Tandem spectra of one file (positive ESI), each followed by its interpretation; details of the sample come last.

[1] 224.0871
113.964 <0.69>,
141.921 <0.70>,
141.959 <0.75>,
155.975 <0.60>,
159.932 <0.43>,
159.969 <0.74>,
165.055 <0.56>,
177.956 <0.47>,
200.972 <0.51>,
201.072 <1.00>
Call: No formula scored well. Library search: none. RT 5.9 min.

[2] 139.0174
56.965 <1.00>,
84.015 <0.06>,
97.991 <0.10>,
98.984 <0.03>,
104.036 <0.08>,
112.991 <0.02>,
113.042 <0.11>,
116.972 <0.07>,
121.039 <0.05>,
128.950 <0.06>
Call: Likely calcium adduct ion: CaC4H7N2O+. Estimated probability 0.92. RT 5.9 min.

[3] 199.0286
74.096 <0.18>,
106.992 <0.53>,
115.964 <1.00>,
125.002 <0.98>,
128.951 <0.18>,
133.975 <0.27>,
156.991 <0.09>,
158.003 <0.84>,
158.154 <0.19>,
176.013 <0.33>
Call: No formula scored well. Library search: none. RT 5.9 min.

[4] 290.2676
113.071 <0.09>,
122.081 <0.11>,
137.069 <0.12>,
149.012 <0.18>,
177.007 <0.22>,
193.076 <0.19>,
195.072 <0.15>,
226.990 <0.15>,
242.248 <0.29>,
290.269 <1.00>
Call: Tentative composition C16H36NO3+. RT 5.9 min.

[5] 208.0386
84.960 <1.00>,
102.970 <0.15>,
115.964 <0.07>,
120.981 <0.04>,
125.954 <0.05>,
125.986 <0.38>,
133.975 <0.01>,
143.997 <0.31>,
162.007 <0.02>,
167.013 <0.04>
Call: Likely calcium adduct ion: CaC7H10N3O2+. Estimated probability 0.80. RT 6.0 min.

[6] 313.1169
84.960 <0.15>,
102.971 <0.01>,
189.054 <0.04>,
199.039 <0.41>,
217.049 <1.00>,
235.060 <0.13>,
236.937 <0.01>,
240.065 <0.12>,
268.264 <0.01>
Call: Formula candidates: C17H17N2O4+ 0.89. If right, neutral C17H16N2O4, [M+H]+. If C17H17N2O4+: fragments: 240.065 C14H10NO3+, 217.049 C12H9O4+, 199.039 C12H7O3+, 189.054 C11H9O3+. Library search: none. RT 6.0 min.

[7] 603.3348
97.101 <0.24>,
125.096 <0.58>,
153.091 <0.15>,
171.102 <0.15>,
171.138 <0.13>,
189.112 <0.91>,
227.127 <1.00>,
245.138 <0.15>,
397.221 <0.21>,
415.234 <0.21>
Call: Tentative composition C30H51O12+. RT 6.0 min.
Fragment ions: 97.101 C7H13+ | 125.096 C8H13O+ | 153.091 C9H13O2+ | 171.102 C9H15O3+ | 171.138 C10H19O2+ | 189.112 C9H17O4+ | 227.127 C12H19O4+ | 245.138 C12H21O5+ | 397.221 C21H33O7+

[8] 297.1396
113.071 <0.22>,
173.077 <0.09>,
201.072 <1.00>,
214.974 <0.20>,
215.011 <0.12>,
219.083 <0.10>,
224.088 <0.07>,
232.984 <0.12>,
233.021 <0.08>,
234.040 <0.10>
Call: Likely metal adduct ion. Estimated probability 0.58. RT 6.1 min.

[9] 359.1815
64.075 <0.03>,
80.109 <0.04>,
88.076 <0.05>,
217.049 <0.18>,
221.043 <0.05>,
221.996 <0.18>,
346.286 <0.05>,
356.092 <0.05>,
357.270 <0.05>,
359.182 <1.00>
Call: Tentative composition C19H28NaO5+. This scan alone may not settle the call. RT 6.1 min.

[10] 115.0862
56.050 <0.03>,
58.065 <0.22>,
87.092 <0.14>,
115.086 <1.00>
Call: Likely formula C5H10N2O ([M+H]+, ion C5H11N2O+). Estimated probability 0.90. RT 6.1 min.
Ranked candidates for C5H10N2O [M+H]+: 1,3-Dimethyl-2-imidazolidinone, CN1CCN(C)C1=O: 34% | 1-methylpiperazin-2-one, CN1CCNCC1=O: 7% | not listed: 59%
Fragment ions: 56.050 C3H6N+ | 58.065 C3H8N+ | 87.092 C4H11N2+ | 115.086 C5H11N2O+ precursor

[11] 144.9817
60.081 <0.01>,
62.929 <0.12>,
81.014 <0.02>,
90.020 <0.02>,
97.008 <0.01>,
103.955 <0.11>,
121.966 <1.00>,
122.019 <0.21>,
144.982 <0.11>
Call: Likely inorganic or metal-containing ion. Estimated probability 0.80. RT 6.1 min.

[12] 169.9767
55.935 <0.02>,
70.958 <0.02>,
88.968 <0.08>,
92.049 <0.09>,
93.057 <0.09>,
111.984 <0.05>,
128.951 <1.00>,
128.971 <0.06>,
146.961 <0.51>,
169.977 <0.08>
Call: Likely inorganic or metal-containing ion. Estimated probability 0.80. RT 6.1 min.

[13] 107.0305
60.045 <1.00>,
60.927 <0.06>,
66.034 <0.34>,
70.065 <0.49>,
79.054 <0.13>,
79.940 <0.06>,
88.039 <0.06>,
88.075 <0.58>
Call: No formula scored well. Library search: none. RT 6.2 min.

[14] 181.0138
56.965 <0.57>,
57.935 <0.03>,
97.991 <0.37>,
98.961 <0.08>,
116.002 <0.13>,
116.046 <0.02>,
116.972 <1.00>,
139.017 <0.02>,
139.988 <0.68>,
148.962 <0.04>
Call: Likely inorganic or metal-containing ion. Estimated probability 0.80. RT 6.2 min.

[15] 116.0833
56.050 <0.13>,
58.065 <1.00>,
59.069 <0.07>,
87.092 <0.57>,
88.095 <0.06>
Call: Low-mass fragments fit 58.065 C3H8N+, 56.050 C3H6N+. No formula scored well. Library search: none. RT 6.2 min.

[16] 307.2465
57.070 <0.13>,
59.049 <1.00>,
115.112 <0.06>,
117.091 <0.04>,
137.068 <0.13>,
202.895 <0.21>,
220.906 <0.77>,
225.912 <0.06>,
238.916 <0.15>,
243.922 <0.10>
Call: Low-mass fragments fit 115.112 C7H15O+, 59.049 C3H7O+, 57.070 C4H9+. No formula scored well. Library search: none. RT 6.2 min.

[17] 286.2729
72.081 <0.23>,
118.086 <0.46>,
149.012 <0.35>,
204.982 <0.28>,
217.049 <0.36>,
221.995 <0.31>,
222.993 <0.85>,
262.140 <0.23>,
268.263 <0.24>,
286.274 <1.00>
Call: Tentative composition C17H36NO2+. Much of the strong signal is not assigned to this ion. RT 6.2 min.

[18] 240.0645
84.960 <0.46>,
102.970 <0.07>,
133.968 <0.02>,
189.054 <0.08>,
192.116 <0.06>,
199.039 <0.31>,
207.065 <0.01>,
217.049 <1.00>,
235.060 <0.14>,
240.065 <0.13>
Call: Likely calcium adduct ion: CaC8H14N3O3+. Estimated probability 0.84. RT 6.2 min.

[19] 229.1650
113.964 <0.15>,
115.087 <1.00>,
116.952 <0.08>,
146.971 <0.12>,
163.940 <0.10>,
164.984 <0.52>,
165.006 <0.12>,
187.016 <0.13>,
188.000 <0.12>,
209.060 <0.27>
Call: Ion formula C10H21N4O2+; adduct and structure open. RT 6.3 min.

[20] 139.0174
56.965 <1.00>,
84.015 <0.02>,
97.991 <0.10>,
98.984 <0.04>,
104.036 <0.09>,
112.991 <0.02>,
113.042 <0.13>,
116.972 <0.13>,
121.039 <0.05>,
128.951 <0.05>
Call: Likely calcium adduct ion: CaC4H7N2O+. Estimated probability 0.92. RT 6.3 min.

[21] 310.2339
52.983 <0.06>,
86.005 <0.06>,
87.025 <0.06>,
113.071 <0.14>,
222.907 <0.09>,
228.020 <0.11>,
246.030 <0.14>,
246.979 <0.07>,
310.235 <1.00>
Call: Ion formula C16H33NNaO3+; adduct and structure open. This ion alone may not settle the call. RT 6.3 min.

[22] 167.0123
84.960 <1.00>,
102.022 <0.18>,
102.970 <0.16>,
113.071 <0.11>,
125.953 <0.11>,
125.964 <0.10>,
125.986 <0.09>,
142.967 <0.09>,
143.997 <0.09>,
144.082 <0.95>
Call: Likely calcium adduct ion: CaC5H7N2O2+. Estimated probability 0.60. RT 6.3 min.

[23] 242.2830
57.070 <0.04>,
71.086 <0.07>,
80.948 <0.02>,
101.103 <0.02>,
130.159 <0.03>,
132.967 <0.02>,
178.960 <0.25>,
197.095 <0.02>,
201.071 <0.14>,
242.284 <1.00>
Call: Low-mass fragments fit 130.159 C8H20N+, 71.086 C5H11+, 57.070 C4H9+. No formula scored well. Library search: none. RT 6.3 min.

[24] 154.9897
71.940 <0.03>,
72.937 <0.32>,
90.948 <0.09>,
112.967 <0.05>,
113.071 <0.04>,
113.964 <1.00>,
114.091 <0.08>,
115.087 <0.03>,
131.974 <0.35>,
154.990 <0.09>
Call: Likely inorganic or metal-containing ion. Estimated probability 0.80. RT 6.3 min.

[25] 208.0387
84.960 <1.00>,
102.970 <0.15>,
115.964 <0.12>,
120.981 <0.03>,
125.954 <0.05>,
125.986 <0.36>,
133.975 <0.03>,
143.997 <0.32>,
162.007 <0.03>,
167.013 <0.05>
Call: Likely calcium adduct ion: CaC7H10N3O2+. Estimated probability 0.80. RT 6.3 min.

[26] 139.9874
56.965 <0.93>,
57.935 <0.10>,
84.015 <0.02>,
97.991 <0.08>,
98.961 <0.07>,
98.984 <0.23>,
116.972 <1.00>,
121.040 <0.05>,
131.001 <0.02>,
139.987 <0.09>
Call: Likely inorganic or metal-containing ion. Estimated probability 0.80. RT 6.3 min.

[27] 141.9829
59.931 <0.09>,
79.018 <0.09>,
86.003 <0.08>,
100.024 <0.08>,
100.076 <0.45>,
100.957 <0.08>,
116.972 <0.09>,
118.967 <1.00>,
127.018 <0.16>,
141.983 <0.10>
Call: Likely inorganic or metal-containing ion. Estimated probability 0.80. RT 6.3 min.

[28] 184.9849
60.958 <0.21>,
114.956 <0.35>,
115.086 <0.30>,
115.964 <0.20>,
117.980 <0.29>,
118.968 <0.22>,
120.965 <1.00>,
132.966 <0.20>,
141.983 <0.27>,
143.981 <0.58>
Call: Likely inorganic or metal-containing ion. Estimated probability 0.80. RT 6.4 min.

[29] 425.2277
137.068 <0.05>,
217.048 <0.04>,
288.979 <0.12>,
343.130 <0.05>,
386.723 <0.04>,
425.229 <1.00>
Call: Tentative composition C24H34NaO5+. This scan alone may not settle the call. RT 6.4 min.

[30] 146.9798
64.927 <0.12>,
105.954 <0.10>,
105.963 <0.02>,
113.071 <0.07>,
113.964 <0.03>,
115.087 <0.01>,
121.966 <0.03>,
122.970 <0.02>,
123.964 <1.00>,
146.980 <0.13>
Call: Likely inorganic or metal-containing ion. Estimated probability 0.80. RT 6.4 min.

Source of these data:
MS platform: Q Exactive
Run type: blank
Method: LC-MS/MS, Q Exactive, DDA
Study: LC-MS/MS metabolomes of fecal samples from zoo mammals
Tags: Feces
Accession: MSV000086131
